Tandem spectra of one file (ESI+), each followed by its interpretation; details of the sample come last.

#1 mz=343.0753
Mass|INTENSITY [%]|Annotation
123.053|15|C4H8N2NaO+
124.037|8|C4H7NNaO2+
151.048|46|C5H8N2NaO2+ (loss of C6H8O7)
152.032|35|C5H7NNaO3+ (loss of C6H9NO6)
169.059|69|C5H10N2NaO3+ (loss of C6H6O6)
180.088|100|
181.092|49|
215.016|14|C6H8NaO7+ (loss of C5H8N2O2)
298.053|5|C10H13NNaO8+ (loss of CH3NO)
326.049|7|C11H13NNaO9+ (loss of NH3)
343.076|61|C11H16N2NaO9+ precursor
Identity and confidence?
Ion C11H16N2NaO9+, likely [M+Na]+ of C11H16N2O9; structure open. Likely class: Carboxylic acids and derivatives. Elutes at 320 s.

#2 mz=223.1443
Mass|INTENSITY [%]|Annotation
87.044|7|C4H7O2+ (loss of C8H12N2)
91.054|6|C7H7+ (loss of C5H12N2O2)
92.058|5|
119.050|6|C8H7O+ (loss of C4H12N2O)
120.053|10|
120.081|4|C8H10N+ (loss of C4H9NO2)
121.065|2|C8H9O+ (loss of C4H10N2O)
135.044|4|C8H7O2+ (loss of C4H12N2)
136.048|6|
137.108|39|C8H13N2+ (loss of C4H6O2)
149.060|2|C9H9O2+ (loss of C3H10N2)
163.076|2|C10H11O2+ (loss of C2H8N2)
164.042|3|
177.055|2|
179.126|11|
205.050|2|
223.145|100|C12H19N2O2+ precursor
Best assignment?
Ion formula probably C12H19N2O2+. Elutes at 326 s.

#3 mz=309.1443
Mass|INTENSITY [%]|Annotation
70.065|6|C4H8N+
84.081|42|C5H10N+
129.102|4|C6H13N2O+ (loss of C9H8O4)
130.086|31|C6H12NO2+ (loss of C9H9NO3)
135.044|12|C8H7O2+ (loss of C7H14N2O3)
145.029|13|C9H5O2+ (loss of C6H16N2O3)
147.113|51|C6H15N2O2+ (loss of C9H6O3)
151.123|9|C9H15N2+ (loss of C6H6O5)
163.039|100|C9H7O3+ (loss of C6H14N2O2)
191.118|4|C11H15N2O+ (loss of C4H6O4)
219.113|11|C12H15N2O2+ (loss of C3H6O3)
235.108|59|C12H15N2O3+ (loss of C3H6O2)
261.123|5|C14H17N2O3+ (loss of CH4O2)
291.135|6|C15H19N2O4+ (loss of H2O)
309.144|65|C15H21N2O5+ precursor
What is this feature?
Tentatively Caffeoyl lysine, NC(CCCCNC(=O)C=Cc1ccc(O)c(O)c1)C(=O)O (C15H20N2O5, [M+H]+). Elutes at 431 s.
Chance of each structure for C15H20N2O5 [M+H]+: Caffeoyl lysine, NC(CCCCNC(=O)C=Cc1ccc(O)c(O)c1)C(=O)O, p=0.52; NCCCCC(NC(=O)C=Cc1ccc(O)c(O)c1)C(=O)O (in silico), p=0.08; none of these, p=0.40

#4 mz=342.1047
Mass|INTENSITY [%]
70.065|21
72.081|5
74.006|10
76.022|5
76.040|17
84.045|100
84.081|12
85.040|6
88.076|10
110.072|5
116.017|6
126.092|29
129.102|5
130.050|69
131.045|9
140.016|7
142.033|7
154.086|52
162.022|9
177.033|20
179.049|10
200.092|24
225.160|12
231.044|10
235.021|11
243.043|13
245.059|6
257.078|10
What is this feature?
Candidate ion formulas, none certain: C12H16N5O7+ (score 0.76, explains 78%). Top candidate: [M+H]+ of C12H15N5O7. Assuming C12H16N5O7+: assigned ions: 257.078 C10H13N2O6+, 200.092 C9H14NO4+, 154.086 C8H12NO2+, 131.045 C4H7N2O3+, 130.050 C5H8NO3+, 129.102 C6H13N2O+, 126.092 C7H12NO+, 110.072 C5H8N3+, 88.076 C4H10NO+, 85.040 C3H5N2O+, 84.081 C5H10N+, 84.045 C4H6NO+, 76.040 C2H6NO2+, 72.081 C4H10N+, 70.065 C4H8N+. Elutes at 432 s.

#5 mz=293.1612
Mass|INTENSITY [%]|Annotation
72.081|12|C4H10N+
114.103|31|C5H12N3+ (loss of C9H9NO3)
115.087|4|C5H11N2O+ (loss of C9H10N2O2)
131.129|6|C5H15N4+ (loss of C9H6O3)
135.044|7|C8H7O2+ (loss of C6H14N4O)
145.029|9|C9H5O2+ (loss of C5H16N4O)
160.076|11|C10H10NO+ (loss of C4H11N3O2)
163.039|100|C9H7O3+ (loss of C5H14N4)
233.129|7|C13H17N2O2+ (loss of CH4N2O)
234.113|7|C13H16NO3+ (loss of CH5N3)
276.134|12|C14H18N3O3+ (loss of NH3)
293.161|59|C14H21N4O3+ precursor
Best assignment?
Tentatively Caffeoylagmatine, NC(N)=NCCCCNC(=O)C=Cc1ccc(O)c(O)c1 (C14H20N4O3, [M+H]+). Likely class: Cinnamic acids and derivatives. Elutes at 434 s.
Chance of each structure for C14H20N4O3 [M+H]+: Caffeoylagmatine, NC(N)=NCCCCNC(=O)C=Cc1ccc(O)c(O)c1, p=0.53; NCCCCN=C(N)NC(=O)C=Cc1ccc(O)c(O)c1, p=0.04; none of these, p=0.43

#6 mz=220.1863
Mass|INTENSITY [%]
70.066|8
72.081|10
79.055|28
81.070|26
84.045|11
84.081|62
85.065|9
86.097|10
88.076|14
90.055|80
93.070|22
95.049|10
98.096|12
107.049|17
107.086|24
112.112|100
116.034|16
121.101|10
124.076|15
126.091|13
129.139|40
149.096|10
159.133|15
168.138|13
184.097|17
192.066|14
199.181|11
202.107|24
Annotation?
Fragments with one fitting formula: 129.139 C7H17N2+, 86.097 C5H12N+, 72.081 C4H10N+. Elutes at 441 s.

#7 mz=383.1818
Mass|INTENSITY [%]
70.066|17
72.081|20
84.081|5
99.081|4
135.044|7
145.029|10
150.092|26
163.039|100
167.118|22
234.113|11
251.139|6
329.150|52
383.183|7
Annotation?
Losses from the precursor: 3 H2O to 329.150. Candidate ion formulas, none certain: C18H27N2O7+ (score 0.63, explains 95%). Assuming C18H27N2O7+: peaks explained: 329.150 C18H21N2O4+, 251.139 C13H19N2O3+, 234.113 C13H16NO3+, 167.118 C9H15N2O+, 163.039 C9H7O3+, 150.092 C9H12NO+, 145.029 C9H5O2+, 135.044 C8H7O2+, 99.081 C6H11O+, 84.081 C5H10N+, 72.081 C4H10N+, 70.066 C4H8N+. Elutes at 446 s.

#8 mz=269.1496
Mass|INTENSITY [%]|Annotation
81.070|7|C6H9+ (loss of C7H12N2O4)
84.045|6|C4H6NO+ (loss of C9H15NO3)
85.029|6|C4H5O2+ (loss of C9H16N2O2)
96.081|4|C6H10N+ (loss of C7H11NO4)
108.081|6|C7H10N+ (loss of C6H11NO4)
110.072|7|
111.092|8|C6H11N2+ (loss of C7H10O4)
122.097|95|C8H12N+ (loss of C5H9NO4)
123.092|49|C7H11N2+ (loss of C6H10O4)
124.112|9|C8H14N+ (loss of C5H7NO4)
125.107|4|C7H13N2+ (loss of C6H8O4)
137.107|20|C8H13N2+ (loss of C5H8O4)
138.115|55|
139.123|22|C8H15N2+ (loss of C5H6O4)
225.160|4|C12H21N2O2+ (loss of CO2)
241.119|5|C11H17N2O4+ (loss of C2H4)
254.126|6|
269.150|100|C13H21N2O4+ precursor
Best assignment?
Ion formula probably C13H21N2O4+. This scan alone may not settle the call. Elutes at 455 s.

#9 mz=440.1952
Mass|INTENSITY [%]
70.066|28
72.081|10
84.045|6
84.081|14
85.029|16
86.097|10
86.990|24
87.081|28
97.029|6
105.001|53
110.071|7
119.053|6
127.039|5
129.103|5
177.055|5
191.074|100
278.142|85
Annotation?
Losses from the precursor: C6H10O5 to 278.142. Candidate ion formulas, none certain: C18H34NO9S+ (score 0.58, explains 94%). Assuming C18H34NO9S+: peaks explained: 278.142 C12H24NO4S+, 191.074 C8H15O3S+, 177.055 C10H9O3+, 127.039 C6H7O3+, 119.053 C5H11OS+, 105.001 C3H5O2S+, 97.029 C5H5O2+, 87.081 C5H11O+, 86.990 C3H3OS+, 85.029 C4H5O2+. Elutes at 462 s.

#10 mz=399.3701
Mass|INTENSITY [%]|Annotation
70.066|16|C4H8N+
72.081|11|C4H10N+
84.081|53|C5H10N+
86.097|7|C5H12N+
98.097|7|C6H12N+
100.076|6|C5H10NO+
112.112|100|C7H14N+
128.107|7|C7H14NO+
129.102|8|C6H13N2O+
129.139|40|C7H17N2+
135.068|4|
184.170|28|C11H22NO+
199.181|7|C11H23N2O+
255.243|11|C15H31N2O+ (loss of C7H16N2O)
381.360|5|C22H45N4O+ (loss of H2O)
399.370|86|C22H47N4O2+ precursor
Which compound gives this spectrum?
Ion C22H47N4O2+, likely [M+H]+ of C22H46N4O2; structure open. Elutes at 463 s.

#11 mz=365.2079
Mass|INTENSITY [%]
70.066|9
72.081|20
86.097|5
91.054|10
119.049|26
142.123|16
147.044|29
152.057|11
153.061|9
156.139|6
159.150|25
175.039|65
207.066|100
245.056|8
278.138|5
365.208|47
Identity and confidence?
Fragments with one fitting formula: 159.150 C8H19N2O+, 156.139 C9H18NO+, 142.123 C8H16NO+, 91.054 C7H7+, 72.081 C4H10N+, 70.066 C4H8N+. Candidate ion formulas, none certain: C19H29N2O5+ (score 0.48, explains 85%). Elutes at 463 s.

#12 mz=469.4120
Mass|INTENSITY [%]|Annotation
70.066|8|C4H8N+
72.081|4|C4H10N+
84.081|75|C5H10N+
98.097|28|C6H12N+
100.076|8|C5H10NO+
102.091|7|C5H12NO+
112.112|61|C7H14N+
128.107|20|C7H14NO+
184.170|4|C11H22NO+
199.181|16|C11H23N2O+
254.212|4|C15H28NO2+
368.328|7|C21H42N3O2+ (loss of C5H11NO)
382.345|3|
451.401|9|C26H51N4O2+ (loss of H2O)
469.412|100|C26H53N4O3+ precursor
Annotation?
Ion C26H53N4O3+, likely [M+H]+ of C26H52N4O3; structure open. Elutes at 464 s.

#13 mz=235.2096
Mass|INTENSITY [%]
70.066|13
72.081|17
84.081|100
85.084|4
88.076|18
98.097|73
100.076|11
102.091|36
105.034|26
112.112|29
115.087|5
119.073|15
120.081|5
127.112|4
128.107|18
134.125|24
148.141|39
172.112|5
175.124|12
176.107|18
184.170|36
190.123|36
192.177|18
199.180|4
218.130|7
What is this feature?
Unknown. Elutes at 464 s.

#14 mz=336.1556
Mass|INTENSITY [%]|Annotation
70.066|29|C4H8N+
72.081|38|C4H10N+
74.060|100|C3H8NO+
84.045|21|C4H6NO+
84.081|70|C5H10N+
86.097|32|C5H12N+
91.054|14|C7H7+
112.112|7|C7H14N+
117.033|12|C8H5O+
118.065|30|C8H8N+
120.081|31|C8H10N+
129.102|40|C6H13N2O+
135.068|7|
136.076|21|C8H10NO+
142.123|15|C8H16NO+ (loss of C8H6N2O4)
143.126|8|
145.029|61|C9H5O2+ (loss of C7H17N3O3)
146.032|35|
146.060|49|C9H8NO+ (loss of C7H14N2O4)
155.082|9|C7H11N2O2+ (loss of C9H11NO3)
159.150|20|
160.153|13|
163.039|13|C9H7O3+ (loss of C7H15N3O2)
164.043|9|
177.055|94|C10H9O3+ (loss of C6H13N3O2)
178.058|70|
203.081|7|C11H11N2O2+ (loss of C5H11NO3)
274.155|8|C15H20N3O2+ (loss of CH2O3)
Identity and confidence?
Ion C16H22N3O5+, likely [M+H]+ of C16H21N3O5; structure open. Elutes at 465 s.

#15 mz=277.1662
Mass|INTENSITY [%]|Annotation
70.066|22|C4H8N+
72.081|34|C4H10N+
81.070|6|C6H9+ (loss of C8H12N4O2)
84.081|10|C5H10N+ (loss of C9H11N3O2)
86.097|17|C5H12N+ (loss of C9H9N3O2)
91.054|34|C7H7+ (loss of C7H14N4O2)
93.070|4|C7H9+ (loss of C7H12N4O2)
97.028|4|C5H5O2+ (loss of C9H16N4)
98.097|5|C6H12N+ (loss of C8H9N3O2)
110.071|7|C5H8N3+ (loss of C9H13NO2)
114.103|19|C5H12N3+ (loss of C9H9NO2)
115.087|9|C5H11N2O+ (loss of C9H10N2O)
119.049|7|C8H7O+ (loss of C6H14N4O)
120.081|26|C8H10N+ (loss of C6H11N3O2)
121.065|7|C8H9O+ (loss of C6H12N4O)
124.112|4|C8H14N+ (loss of C6H7N3O2)
136.076|24|C8H10NO+ (loss of C6H11N3O)
140.107|7|C8H14NO+ (loss of C6H7N3O)
142.123|28|C8H16NO+ (loss of C6H5N3O)
147.044|100|C9H7O2+ (loss of C5H14N4)
190.123|85|C12H16NO+ (loss of C2H5N3O)
217.072|18|
217.134|9|C13H17N2O+ (loss of CH4N2O)
218.118|11|C13H16NO2+ (loss of CH5N3)
259.180|7|
259.210|6|
260.140|15|C14H18N3O2+ (loss of NH3)
277.165|53|C14H21N4O2+ precursor
Identity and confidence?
Likely Coumaroyl agmatine, NC(N)=NCCCCNC(=O)C=Cc1ccc(O)cc1 or a close isomer (C14H20N4O2, [M+H]+). Elutes at 468 s.
Chance of each structure for C14H20N4O2 [M+H]+: Coumaroyl agmatine, NC(N)=NCCCCNC(=O)C=Cc1ccc(O)cc1, p=0.45; NC(N)=NCCCCNC(=O)C=Cc1cccc(O)c1 (in silico), p=0.03; none of these, p=0.52

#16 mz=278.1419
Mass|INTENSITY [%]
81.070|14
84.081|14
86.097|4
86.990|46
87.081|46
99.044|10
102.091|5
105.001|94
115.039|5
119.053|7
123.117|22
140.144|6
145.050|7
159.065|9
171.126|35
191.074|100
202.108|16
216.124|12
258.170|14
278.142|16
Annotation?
Candidate ion formulas, none certain: C12H24NO4S+ (score 0.77, explains 96%). Top candidate: [M+H]+ of C12H23NO4S. Assuming C12H24NO4S+: fragments: 216.124 C10H18NO4+, 202.108 C9H16NO4+, 191.074 C8H15O3S+, 159.065 C7H11O4+, 145.050 C6H9O4+, 140.144 C9H18N+, 123.117 C9H15+, 119.053 C5H11OS+, 115.039 C5H7O3+, 105.001 C3H5O2S+, 102.091 C5H12NO+, 99.044 C5H7O2+, 87.081 C5H11O+, 86.990 C3H3OS+, 86.097 C5H12N+, 84.081 C5H10N+, 81.070 C6H9+. Elutes at 469 s.

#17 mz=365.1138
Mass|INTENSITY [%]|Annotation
70.066|14|C4H8N+
72.081|13|
84.045|8|C4H6NO+
84.081|6|
86.097|8|
91.054|11|C7H7+
107.060|14|C6H7N2+
119.049|26|C8H7O+
120.081|10|C8H10N+
135.055|22|C7H7N2O+
142.123|8|
147.044|49|C9H7O2+
152.057|20|
153.062|17|
154.086|14|
155.090|7|
156.139|64|
159.150|16|
161.035|33|C8H5N2O2+
175.039|65|C10H7O3+ (loss of C10H10N2O2)
177.054|7|C10H9O3+ (loss of C10H8N2O2)
177.066|7|C9H9N2O2+ (loss of C11H8O3)
203.045|23|C10H7N2O3+ (loss of C10H10O2)
207.066|100|C11H11O4+ (loss of C9H6N2O)
219.077|15|C11H11N2O3+ (loss of C9H6O2)
245.056|92|C12H9N2O4+ (loss of C8H8O)
278.139|7|
365.115|19|C20H17N2O5+ precursor
Identity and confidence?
Ion formula probably C20H17N2O5+. Elutes at 472 s.

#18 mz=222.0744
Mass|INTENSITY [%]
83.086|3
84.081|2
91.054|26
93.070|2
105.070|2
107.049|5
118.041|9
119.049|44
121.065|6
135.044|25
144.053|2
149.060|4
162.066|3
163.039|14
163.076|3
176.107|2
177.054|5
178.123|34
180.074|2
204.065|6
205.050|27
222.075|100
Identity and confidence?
Losses from the precursor: CH3NO to 177.054. Fragments with one fitting formula: 121.065 C8H9O+, 107.049 C7H7O+, 91.054 C7H7+, 83.086 C6H11+. Commonly read as 91.054 (benzyl or tropylium), though other structures fit. Elutes at 475 s.

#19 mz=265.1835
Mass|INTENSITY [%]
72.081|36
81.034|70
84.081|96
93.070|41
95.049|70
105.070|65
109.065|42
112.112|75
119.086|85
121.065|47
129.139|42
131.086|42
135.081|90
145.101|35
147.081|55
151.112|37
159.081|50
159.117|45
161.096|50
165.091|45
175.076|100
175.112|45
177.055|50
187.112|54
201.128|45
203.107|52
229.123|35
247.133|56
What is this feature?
No confident match or formula. Elutes at 477 s.

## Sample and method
Organism: Solanum lycopersicum
Acquired on: Q Exactive
Preparation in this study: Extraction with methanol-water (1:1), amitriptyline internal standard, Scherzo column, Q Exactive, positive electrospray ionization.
Material: Core
Method: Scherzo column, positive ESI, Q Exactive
Extract: methanol-water (1:1)
Data set: Tomato Endophyte Positive Mode
Keywords: Tomato, Endophyte
